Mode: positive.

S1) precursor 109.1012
50.0003 : 3
55.0546 : 5 (C4H7+ (loss of C4H6))
67.0544 : 94 (C5H7+ (loss of C3H6))
67.9349 : 100
69.0698 : 9 (C5H9+ (loss of C3H4))
79.0540 : 12 (C6H7+ (loss of C2H6))
81.0698 : 28 (C6H9+ (loss of C2H4))
109.1009 : 25 (C8H13+ (precursor))
ID: Composition C8H13+; not identified further.
Chance of each structure for C8H12 [M+H]+: 4-Vinylcyclohexene, C=CC1CC=CCC1, p=6%; 1,3-Octadiene, C1=CCCCCC=C1, p=4%; not listed, p=90%

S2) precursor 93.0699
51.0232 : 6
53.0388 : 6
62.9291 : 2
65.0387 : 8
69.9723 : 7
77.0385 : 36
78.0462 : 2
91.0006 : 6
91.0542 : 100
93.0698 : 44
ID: Composition C7H9+; not identified further.

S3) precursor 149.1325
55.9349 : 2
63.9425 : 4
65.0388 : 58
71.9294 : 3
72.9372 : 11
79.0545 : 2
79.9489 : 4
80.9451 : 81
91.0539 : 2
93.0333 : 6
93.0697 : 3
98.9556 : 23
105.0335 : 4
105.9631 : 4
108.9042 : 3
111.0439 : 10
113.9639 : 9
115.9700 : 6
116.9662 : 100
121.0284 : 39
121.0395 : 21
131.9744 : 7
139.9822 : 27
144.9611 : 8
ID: Tentative composition C11H17+. The call may need more than this one scan. Much of the strong signal is not assigned to this ion.

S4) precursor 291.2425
67.0544 : 3
79.0543 : 5 (C6H7+)
81.0699 : 3
91.0541 : 4 (C7H7+)
93.0697 : 2
105.0697 : 2
107.0855 : 2
109.0759 : 6 (C6H9N2+)
123.0917 : 20 (C7H11N2+)
135.0813 : 2
135.0917 : 6 (C8H11N2+)
137.1074 : 66 (C8H13N2+)
149.1073 : 6 (C9H13N2+)
151.1226 : 4 (C9H15N2+)
163.0753 : 5
163.1230 : 4 (C10H15N2+)
177.1386 : 2
191.1548 : 3
193.1697 : 12 (C12H21N2+ (loss of C6H10O))
195.1372 : 2
195.1750 : 5 (C13H23O+ (loss of C5H8N2))
207.1856 : 5 (C13H23N2+ (loss of C5H8O))
249.2322 : 100 (C16H29N2+ (loss of C2H2O))
ID: Tentative composition C18H31N2O+.

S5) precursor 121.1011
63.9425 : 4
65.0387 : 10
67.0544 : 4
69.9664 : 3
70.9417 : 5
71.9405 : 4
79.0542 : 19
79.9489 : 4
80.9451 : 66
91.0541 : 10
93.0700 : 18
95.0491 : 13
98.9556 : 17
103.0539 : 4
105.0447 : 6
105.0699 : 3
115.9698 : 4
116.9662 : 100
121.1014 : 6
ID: Tentative composition C9H13+. The call may need more than this one scan. Much of the strong signal is not assigned to this ion.

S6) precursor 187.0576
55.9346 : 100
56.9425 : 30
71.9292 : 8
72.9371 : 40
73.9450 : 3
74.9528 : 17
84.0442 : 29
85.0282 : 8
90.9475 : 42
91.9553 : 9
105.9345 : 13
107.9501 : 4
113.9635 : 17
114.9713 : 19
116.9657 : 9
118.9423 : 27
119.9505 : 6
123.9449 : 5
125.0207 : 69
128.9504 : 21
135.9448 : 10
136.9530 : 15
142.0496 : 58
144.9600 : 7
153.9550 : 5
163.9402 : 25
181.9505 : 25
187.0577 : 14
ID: Tentative composition C6H12NaO5+. The call may need more than this one scan. Much of the strong signal is not assigned to this ion.

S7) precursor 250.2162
55.0546 : 12 (C4H7+)
57.0702 : 11 (C4H9+)
67.0543 : 11 (C5H7+)
69.0700 : 12 (C5H9+)
79.0542 : 13 (C6H7+)
81.0701 : 12 (C6H9+)
83.0855 : 13 (C6H11+)
91.0542 : 14 (C7H7+)
93.0699 : 25 (C7H9+)
95.0855 : 23 (C7H11+)
98.9842 : 100
105.0698 : 10 (C8H9+)
107.0855 : 40 (C8H11+)
108.0806 : 8 (C7H10N+)
109.1014 : 10 (C8H13+)
121.1011 : 22 (C9H13+)
122.0963 : 15 (C8H12N+)
124.1124 : 12 (C8H14N+)
135.0442 : 12
135.1168 : 37 (C10H15+)
138.0913 : 20 (C8H12NO+)
139.0387 : 12
152.1435 : 16 (C10H18N+ (loss of C6H10O))
153.0547 : 14
191.1795 : 12 (C14H23+ (loss of C2H5NO))
208.2059 : 93 (C14H26N+ (loss of C2H2O))
209.1171 : 61
250.2155 : 29 (C16H28NO+ (precursor))
ID: Tentative composition C16H28NO+.

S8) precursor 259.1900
51.0524 : 8
55.9346 : 15
60.0809 : 11
79.0544 : 10 (C6H7+)
85.0284 : 47 (C4H5O2+)
91.0544 : 14 (C7H7+)
95.0850 : 12 (C7H11+)
105.0694 : 13 (C8H9+)
117.0696 : 15 (C9H9+)
144.1017 : 47
145.1005 : 46 (C11H13+)
157.0533 : 9
194.1171 : 14
195.1044 : 18
195.1180 : 12
195.1375 : 59 (C12H19O2+ (loss of C2H8O2))
195.1745 : 100 (C13H23O+ (loss of CH2O2 + H2O))
195.8769 : 9
196.0898 : 13
199.2245 : 11
ID: Ion C14H27O4+, likely [M+H]+ of C14H26O4; structure open.

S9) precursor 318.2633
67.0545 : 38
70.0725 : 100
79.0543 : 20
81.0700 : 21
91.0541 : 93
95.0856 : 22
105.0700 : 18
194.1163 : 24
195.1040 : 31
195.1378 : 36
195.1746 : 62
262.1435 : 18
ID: Low-mass fragments fit 105.0700 C8H9+, 95.0856 C7H11+, 91.0541 C7H7+, 81.0700 C6H9+, 79.0543 C6H7+, 67.0545 C5H7+. Possible markers: 91.0541 (benzyl or tropylium).

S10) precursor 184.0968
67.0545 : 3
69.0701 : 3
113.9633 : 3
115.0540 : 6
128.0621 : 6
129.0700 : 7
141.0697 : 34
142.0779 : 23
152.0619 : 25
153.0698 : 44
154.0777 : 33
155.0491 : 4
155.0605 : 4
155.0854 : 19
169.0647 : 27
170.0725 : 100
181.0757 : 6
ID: Unknown.

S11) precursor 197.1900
55.0546 : 50 (C4H7+)
55.9347 : 5
57.0339 : 4 (C3H5O+)
57.0702 : 18 (C4H9+)
67.0544 : 86 (C5H7+)
69.0700 : 30 (C5H9+)
71.0491 : 11 (C4H7O+)
72.9373 : 5
79.0541 : 20 (C6H7+)
81.0336 : 37
81.0699 : 71 (C6H9+)
83.0490 : 15 (C5H7O+)
83.0855 : 19 (C6H11+)
91.0543 : 21
93.0698 : 6 (C7H9+)
95.0492 : 6
95.0855 : 100 (C7H11+)
97.0649 : 5 (C6H9O+)
97.1012 : 6 (C7H13+)
105.0698 : 11
109.1013 : 32 (C8H13+ (loss of C5H12O))
117.9582 : 5
123.1164 : 4 (C9H15+ (loss of C4H10O))
129.0697 : 6
133.1013 : 6
194.1178 : 5
195.1042 : 6
195.1377 : 11
ID: Tentative composition C13H25O+. The call may need more than this one scan.

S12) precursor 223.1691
55.0548 : 44 (C4H7+)
57.0704 : 28 (C4H9+)
67.0546 : 64 (C5H7+)
69.0702 : 51 (C5H9+)
79.0544 : 57 (C6H7+)
81.0337 : 30 (C5H5O+)
81.0702 : 48 (C6H9+)
83.0495 : 27 (C5H7O+)
83.0857 : 23 (C6H11+)
91.0540 : 32 (C7H7+)
93.0702 : 71 (C7H9+)
95.0495 : 28 (C6H7O+)
95.0857 : 52 (C7H11+)
96.9380 : 35
105.0700 : 26 (C8H9+)
107.0858 : 46 (C8H11+)
109.1015 : 27 (C8H13+)
114.9483 : 30
121.1016 : 26 (C9H13+)
132.9589 : 40
149.0237 : 23
155.9751 : 74
156.9829 : 22
177.9569 : 44
195.0877 : 97
195.1022 : 100
200.9724 : 25
223.1695 : 29 (C14H23O2+ (precursor))
ID: Composition C14H23O2+; not identified further.
Chance of each structure for C14H22O2 [M+H]+: Rishitin, C=C(C)C1CCC2=C(C1)C(C)C(O)C(O)C2, p=20%; Kobusone, CC1(C)CC2C(=O)CCC3OC3(C)CCC21, p=5%; C=C1CCC2C(CC2(C)C)C(=O)CCC1O, p=5%; not listed, p=70%

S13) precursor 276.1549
55.9345 : 5
56.0497 : 3
69.9744 : 14
70.0649 : 3
72.9373 : 5
84.0443 : 100 (C4H6NO+)
84.0806 : 40 (C5H10N+)
90.0535 : 2
102.0544 : 3
130.0496 : 39 (C5H8NO3+)
130.0857 : 8 (C6H12NO2+)
131.9500 : 5
132.9574 : 3
144.9571 : 2
147.0759 : 11 (C5H11N2O3+)
147.1125 : 4
159.1837 : 2
168.0653 : 3
169.9650 : 2
173.9600 : 4
194.1577 : 42
218.2280 : 2
226.8945 : 2
ID: Tentative composition C11H22N3O5+.

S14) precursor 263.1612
55.0545 : 11 (C4H7+)
55.9347 : 8
57.0702 : 13 (C4H9+)
67.0543 : 28 (C5H7+)
69.0700 : 9 (C5H9+)
69.9567 : 8
79.0541 : 25 (C6H7+)
81.0699 : 41 (C6H9+)
91.0542 : 23 (C7H7+)
93.0365 : 6
93.0701 : 16 (C7H9+)
95.0491 : 17 (C6H7O+)
95.0857 : 12 (C7H11+)
105.0697 : 13 (C8H9+)
107.0851 : 8 (C8H11+)
109.1012 : 5 (C8H13+)
119.0856 : 4 (C9H11+)
121.1009 : 5 (C9H13+)
133.1012 : 3 (C10H13+)
147.1171 : 4 (C11H15+)
180.8883 : 8
194.1173 : 4
195.1041 : 6
195.1382 : 16 (C12H19O2+ (loss of C2H5NaO))
195.1745 : 40 (C13H23O+ (loss of CHNaO2))
196.0905 : 6
226.8930 : 6
263.1617 : 100 (C14H24NaO3+ (precursor))
ID: Tentative composition C14H24NaO3+. The call may need more than this one scan.

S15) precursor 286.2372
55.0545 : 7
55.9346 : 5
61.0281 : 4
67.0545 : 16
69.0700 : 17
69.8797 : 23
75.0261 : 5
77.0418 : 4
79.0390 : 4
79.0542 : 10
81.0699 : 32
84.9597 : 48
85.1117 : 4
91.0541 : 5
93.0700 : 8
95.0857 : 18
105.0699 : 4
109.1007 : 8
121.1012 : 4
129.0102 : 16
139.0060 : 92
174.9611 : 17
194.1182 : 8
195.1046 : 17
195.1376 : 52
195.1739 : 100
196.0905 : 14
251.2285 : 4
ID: Ion C16H32NO3+, likely [M+NH4]+ of C16H28O3; structure open. Much of the strong signal is not assigned to this ion.

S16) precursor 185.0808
53.9394 : 26
55.0546 : 91 (C4H7+)
56.9425 : 22
57.0701 : 28 (C4H9+)
67.0545 : 71 (C5H7+)
69.0701 : 72 (C5H9+)
71.0493 : 47 (C4H7O+)
72.9372 : 21
79.0542 : 63 (C6H7+)
81.0335 : 42 (C5H5O+)
81.0698 : 38 (C6H9+)
83.0490 : 25 (C5H7O+)
83.0856 : 43 (C6H11+)
85.0284 : 100 (C4H5O2+)
93.0700 : 42 (C7H9+ (loss of C2H4O4))
97.0648 : 56 (C6H9O+ (loss of C3H4O3))
97.1012 : 34 (C7H13+ (loss of C2O4))
107.0491 : 18 (C7H7O+ (loss of C2H6O3))
107.0854 : 29 (C8H11+ (loss of CH2O4))
109.1013 : 42
113.9636 : 49
116.9718 : 65
117.9796 : 50
121.0648 : 31 (C8H9O+ (loss of CH2O2 + H2O))
129.0698 : 21
131.9740 : 22
149.1322 : 18
167.1425 : 27
ID: Ion C9H13O4+, likely [M+H]+ of C9H12O4; structure open.
Chance of each structure for C9H12O4 [M+H]+: Vanylglycol, COc1cc(C(O)CO)ccc1O, p=16%; not listed, p=84%

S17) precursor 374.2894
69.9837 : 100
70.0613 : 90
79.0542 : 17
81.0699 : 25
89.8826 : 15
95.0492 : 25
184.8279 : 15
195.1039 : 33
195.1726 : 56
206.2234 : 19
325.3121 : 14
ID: Low-mass fragments fit 95.0492 C6H7O+, 81.0699 C6H9+, 79.0542 C6H7+.

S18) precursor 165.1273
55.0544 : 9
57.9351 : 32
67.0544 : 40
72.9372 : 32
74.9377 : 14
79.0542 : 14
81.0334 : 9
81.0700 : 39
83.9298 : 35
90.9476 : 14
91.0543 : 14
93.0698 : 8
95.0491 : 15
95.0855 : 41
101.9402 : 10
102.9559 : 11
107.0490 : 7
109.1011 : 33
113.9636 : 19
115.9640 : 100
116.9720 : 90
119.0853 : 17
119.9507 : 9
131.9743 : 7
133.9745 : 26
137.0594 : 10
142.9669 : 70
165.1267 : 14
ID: Tentative composition C11H17O+. Much of the strong signal is not assigned to this ion.

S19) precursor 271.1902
55.0544 : 47 (C4H7+)
57.0701 : 87 (C4H9+)
58.0654 : 100
67.0542 : 53 (C5H7+)
69.0446 : 16
69.0699 : 59 (C5H9+)
71.0855 : 19 (C5H11+)
79.0543 : 19 (C6H7+)
79.1107 : 11
81.0698 : 25 (C6H9+)
83.0853 : 16 (C6H11+)
85.1010 : 12 (C6H13+)
95.0855 : 36 (C7H11+)
97.0648 : 13 (C6H9O+)
104.0704 : 90
149.0229 : 45
194.1176 : 16
195.1389 : 16
224.1480 : 11
254.1616 : 11
271.1876 : 48 (C15H27O4+ (precursor))
ID: Tentative composition C15H27O4+.
